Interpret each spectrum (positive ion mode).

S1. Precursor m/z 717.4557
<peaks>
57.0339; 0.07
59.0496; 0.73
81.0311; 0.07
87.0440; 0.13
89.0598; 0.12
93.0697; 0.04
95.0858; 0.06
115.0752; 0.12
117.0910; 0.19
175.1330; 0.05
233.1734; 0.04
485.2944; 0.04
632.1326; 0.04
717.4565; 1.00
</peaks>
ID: Low-mass fragments fit 117.0910 C6H13O2+, 115.0752 C6H11O2+, 95.0858 C7H11+, 93.0697 C7H9+, 89.0598 C4H9O2+, 87.0440 C4H7O2+, 59.0496 C3H7O+, 57.0339 C3H5O+. Possible markers: 89.0598 (polyethylene glycol unit). No confident formula. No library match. Retention time: 8.6 min.

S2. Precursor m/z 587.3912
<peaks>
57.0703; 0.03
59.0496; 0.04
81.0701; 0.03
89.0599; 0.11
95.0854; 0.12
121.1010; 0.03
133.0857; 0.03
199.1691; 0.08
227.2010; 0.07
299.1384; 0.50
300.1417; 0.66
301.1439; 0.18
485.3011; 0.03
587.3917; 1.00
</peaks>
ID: Low-mass fragments fit 95.0854 C7H11+, 89.0599 C4H9O2+, 59.0496 C3H7O+. Possible markers: 89.0599 (polyethylene glycol unit). No confident formula. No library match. Retention time: 8.6 min.

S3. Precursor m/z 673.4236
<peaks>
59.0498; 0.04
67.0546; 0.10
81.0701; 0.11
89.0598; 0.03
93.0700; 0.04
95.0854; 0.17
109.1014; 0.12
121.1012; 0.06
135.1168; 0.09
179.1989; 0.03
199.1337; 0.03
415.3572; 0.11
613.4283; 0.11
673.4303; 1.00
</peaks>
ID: Low-mass fragments fit 135.1168 C10H15+, 121.1012 C9H13+, 109.1014 C8H13+, 95.0854 C7H11+, 93.0700 C7H9+, 89.0598 C4H9O2+, 81.0701 C6H9+, 67.0546 C5H7+, 59.0498 C3H7O+. Possible markers: 89.0598 (polyethylene glycol unit). No confident formula. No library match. Retention time: 8.7 min.

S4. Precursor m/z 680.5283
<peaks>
59.0496; 0.37 <C3H7O+>
69.0703; 0.09 <C5H9+>
81.0700; 0.15 <C6H9+>
89.0597; 0.26
95.0854; 0.08 <C7H11+>
101.0597; 1.00 <C5H9O2+>
117.0914; 0.08 <C6H13O2+>
133.0856; 0.15
171.1377; 0.39 <C10H19O2+>
227.2003; 0.53 <C14H27O2+>
228.2043; 0.16
255.2325; 0.16 <C16H31O2+>
311.2946; 0.19 <C20H39O2+>
337.3099; 0.93 <C22H41O2+>
</peaks>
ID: Likely formula C36H70O10 ([M+NH4]+, ion C36H74NO10+). A better scan would help confirm this. Retention time: 8.7 min.
Structure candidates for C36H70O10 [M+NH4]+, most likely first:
  0.12 CCCCCCCCC=CCCCCCCCCCC(=O)OCCOCCOCCOCCOCCOCCOCCOCCO (in silico)
  0.03 CC(=CC(=O)OCCOCCOCCOCCOCCOCCOCCOCCO)CCCC(C)CCCC(C)CCCC(C)C (in silico)
  0.85 none of these

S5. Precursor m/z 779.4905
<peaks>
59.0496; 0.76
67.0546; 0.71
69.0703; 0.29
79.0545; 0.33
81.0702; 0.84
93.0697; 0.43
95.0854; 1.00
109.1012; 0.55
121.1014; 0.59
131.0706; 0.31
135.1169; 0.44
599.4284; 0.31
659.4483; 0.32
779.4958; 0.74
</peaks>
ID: Losses from the precursor: C6H12O6 to 599.4284. Low-mass fragments fit 135.1169 C10H15+, 131.0706 C6H11O3+, 121.1014 C9H13+, 109.1012 C8H13+, 95.0854 C7H11+, 93.0697 C7H9+, 81.0702 C6H9+, 79.0545 C6H7+, 69.0703 C5H9+, 67.0546 C5H7+, 59.0496 C3H7O+. No confident formula. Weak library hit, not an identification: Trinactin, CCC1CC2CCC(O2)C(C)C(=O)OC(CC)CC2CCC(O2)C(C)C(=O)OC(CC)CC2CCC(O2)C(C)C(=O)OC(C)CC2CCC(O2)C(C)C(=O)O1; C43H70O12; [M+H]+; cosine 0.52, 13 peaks. Retention time: 8.7 min.

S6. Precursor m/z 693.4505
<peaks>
59.0496; 0.26 <C3H7O+>
67.0546; 0.20 <C5H7+>
69.0703; 0.08 <C5H9+>
81.0699; 0.26 <C6H9+>
95.0855; 0.41 <C7H11+>
97.1012; 0.16 <C7H13+>
109.1012; 0.18 <C8H13+>
115.0751; 0.27 <C6H11O2+>
121.1014; 0.08 <C9H13+>
453.3722; 0.10 <C29H50NaO2+>
513.3942; 0.33
573.4177; 0.33 <C35H57O6+>
633.4335; 0.33 <C35H62NaO8+ (loss of C2H4O2)>
693.4559; 1.00 <precursor>
</peaks>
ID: Tentative composition C37H66NaO10+. A better scan would help confirm this. Retention time: 8.7 min.

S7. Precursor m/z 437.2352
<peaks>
69.8849; 0.01
89.8880; 0.01
98.9841; 0.11
105.0701; 0.13 <C8H9+>
109.0758; 0.01
109.1014; 0.01 <C8H13+>
156.1746; 0.03
199.1692; 0.01 <C12H23O2+>
227.2000; 0.03 <C14H27O2+>
310.3514; 0.01
437.2358; 1.00 <precursor>
</peaks>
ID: [M+Na]+ of C18H38O10, probably Nonaethylene glycol, OCCOCCOCCOCCOCCOCCOCCOCCOCCO. Class: Organooxygen compounds. Another ion of the same compound would help confirm this. Retention time: 8.7 min.

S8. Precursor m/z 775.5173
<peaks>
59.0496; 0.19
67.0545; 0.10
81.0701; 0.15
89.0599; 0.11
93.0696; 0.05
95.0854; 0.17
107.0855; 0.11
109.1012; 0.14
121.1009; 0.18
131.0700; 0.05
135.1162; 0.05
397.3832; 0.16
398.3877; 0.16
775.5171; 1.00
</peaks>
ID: Low-mass fragments fit 135.1162 C10H15+, 121.1009 C9H13+, 109.1012 C8H13+, 107.0855 C8H11+, 95.0854 C7H11+, 93.0696 C7H9+, 89.0599 C4H9O2+, 81.0701 C6H9+, 67.0545 C5H7+, 59.0496 C3H7O+. Possible markers: 89.0599 (polyethylene glycol unit). No confident formula. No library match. Retention time: 8.8 min.

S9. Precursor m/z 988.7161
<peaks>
57.0703; 0.09 <C4H9+>
71.0857; 0.04 <C5H11+>
81.0700; 0.05 <C6H9+>
89.0598; 0.08 <C4H9O2+>
95.0855; 0.05 <C7H11+>
133.0858; 0.05
171.1380; 1.00 <C10H19O2+>
172.1408; 0.04
199.1692; 0.74 <C12H23O2+>
200.1728; 0.03
227.2006; 0.71 <C14H27O2+>
228.2041; 0.04
255.2316; 0.90 <C16H31O2+>
256.2352; 0.05
</peaks>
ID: Tentative composition C50H102NO17+. Retention time: 8.8 min.
Structure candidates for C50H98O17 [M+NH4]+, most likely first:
  0.17 CCCCCCCCCCCCCC(=O)OCCOCCOCCOCCOCCOCCOCCOCCOCCOCCOCCOCCOCCOCCOC(=O)CCCCCCC (in silico)
  0.83 none of these

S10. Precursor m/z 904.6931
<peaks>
57.0703; 0.34 <C4H9+>
59.0496; 0.12 <C3H7O+>
71.0859; 0.23 <C5H11+>
81.0701; 0.08 <C6H9+>
85.1012; 0.15 <C6H13+>
87.0441; 0.13 <C4H7O2+>
89.0597; 1.00 <C4H9O2+>
93.0698; 0.09 <C7H9+>
97.1007; 0.09 <C7H13+>
121.1013; 0.11 <C9H13+>
133.0862; 0.56
177.1125; 0.11 <C8H17O4+>
227.2000; 0.09 <C14H27O2+>
447.3509; 0.10
</peaks>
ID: Tentatively CCCCCCCCCCCCCCCCCCOCCOCCOCCOCCOCCOCCOCCOCCOCCOCCOCCOCCOCCOCCO or a related isomer (C46H94O15, [M+NH4]+). Retention time: 8.8 min.
Structure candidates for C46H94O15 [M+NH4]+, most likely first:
  0.62 CCCCCCCCCCCCCCCCCCOCCOCCOCCOCCOCCOCCOCCOCCOCCOCCOCCOCCOCCOCCO
  0.38 none of these

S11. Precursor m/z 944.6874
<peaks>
57.0703; 0.04 <C4H9+>
71.0857; 0.03
81.0699; 0.02
85.1013; 0.02
89.0597; 0.04
95.0855; 0.03
171.1380; 0.16 <C10H19O2+>
199.1692; 1.00 <C12H23O2+>
200.1726; 0.05
227.2007; 0.98 <C14H27O2+>
228.2040; 0.06
255.2317; 0.15 <C16H31O2+>
</peaks>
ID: Likely formula C48H94O16 ([M+NH4]+, ion C48H98NO16+). Retention time: 8.8 min.
Structure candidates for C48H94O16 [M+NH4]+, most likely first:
  0.11 CCCCCCCCCCCCCC(=O)OCCOCCOCCOCCOCCOCCOCCOCCOCCOCCOCCOCCOCCOC(=O)CCCCCCC (in silico)
  0.10 CCCCCCCCCCCC(=O)OCCOCCOCCOCCOCCOCCOCCOCCOCCOCCOCCOCCOCCOC(=O)CCCCCCCCC (in silico)
  0.79 none of these

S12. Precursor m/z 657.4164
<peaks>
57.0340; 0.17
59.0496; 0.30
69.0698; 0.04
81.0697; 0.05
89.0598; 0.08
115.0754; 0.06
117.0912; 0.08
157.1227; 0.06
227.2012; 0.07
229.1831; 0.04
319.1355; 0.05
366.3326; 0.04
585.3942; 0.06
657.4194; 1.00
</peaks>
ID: Low-mass fragments fit 157.1227 C9H17O2+, 117.0912 C6H13O2+, 115.0754 C6H11O2+, 89.0598 C4H9O2+, 81.0697 C6H9+, 69.0698 C5H9+, 59.0496 C3H7O+, 57.0340 C3H5O+. Possible markers: 89.0598 (polyethylene glycol unit). No confident formula. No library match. Retention time: 8.8 min.

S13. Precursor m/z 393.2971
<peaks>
149.0230; 0.01
281.1712; 0.04 <C14H26NaO4+>
393.2972; 1.00 <precursor>
</peaks>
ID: [M+Na]+ of C22H42O4; probably Di(2-ethylhexyl) adipate, CCCCC(CC)COC(=O)CCCCC(=O)OCC(CC)CCCC or a near isomer. Retention time: 8.8 min.
Structure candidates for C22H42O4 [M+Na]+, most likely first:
  0.48 Di(2-ethylhexyl) adipate, CCCCC(CC)COC(=O)CCCCC(=O)OCC(CC)CCCC
  0.23 Dioctyl adipate, CCCCCCCCOC(=O)CCCCC(=O)OCCCCCCCC
  0.07 bis(6-methylheptyl) hexanedioate, CC(C)CCCCCOC(=O)CCCCC(=O)OCCCCCC(C)C
  0.22 none of these

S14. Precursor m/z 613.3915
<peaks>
59.0496; 0.10 <C3H7O+>
89.0599; 0.02 <C4H9O2+>
97.1011; 0.03 <C7H13+>
133.0860; 0.03
151.1490; 0.02 <C11H19+>
227.1999; 0.04 <C14H27O2+>
275.1111; 0.17 <C10H20NaO7+>
303.1048; 0.03 <C11H20NaO8+>
400.0245; 0.02
476.4403; 0.02
478.5422; 0.02
497.8004; 0.02
541.3712; 0.30
613.3929; 1.00 <precursor>
</peaks>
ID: Likely formula C31H58O10 ([M+Na]+, ion C31H58NaO10+). Retention time: 8.8 min.

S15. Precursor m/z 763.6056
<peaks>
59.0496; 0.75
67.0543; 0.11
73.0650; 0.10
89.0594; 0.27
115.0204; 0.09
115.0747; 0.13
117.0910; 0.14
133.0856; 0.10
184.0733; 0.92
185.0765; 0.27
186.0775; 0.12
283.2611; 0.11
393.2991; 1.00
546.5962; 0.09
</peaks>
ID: Low-mass fragments fit 117.0910 C6H13O2+, 89.0594 C4H9O2+, 73.0650 C4H9O+, 67.0543 C5H7+, 59.0496 C3H7O+. Possible markers: 89.0594 (polyethylene glycol unit). No confident formula. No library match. Retention time: 8.8 min.

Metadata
Source: Homo sapiens
MS platform: Q Exactive
Study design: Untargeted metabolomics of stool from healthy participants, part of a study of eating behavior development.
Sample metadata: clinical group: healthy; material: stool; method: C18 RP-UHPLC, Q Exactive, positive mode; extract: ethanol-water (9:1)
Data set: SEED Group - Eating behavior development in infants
